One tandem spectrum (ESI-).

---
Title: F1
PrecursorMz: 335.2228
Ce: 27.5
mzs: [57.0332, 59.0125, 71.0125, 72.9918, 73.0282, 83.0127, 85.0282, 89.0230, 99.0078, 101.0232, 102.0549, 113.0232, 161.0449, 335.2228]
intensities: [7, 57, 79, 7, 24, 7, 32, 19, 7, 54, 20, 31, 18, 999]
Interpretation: Likely formula C20H32O4 ([M-H]-, ion C20H31O4-).

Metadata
Species named by the depositors: Sesbania cannabina
Acquired on: Q Exactive
Dataset: Reference metabolome of Sesbania cannabina, several tissues, redundant spectra removed
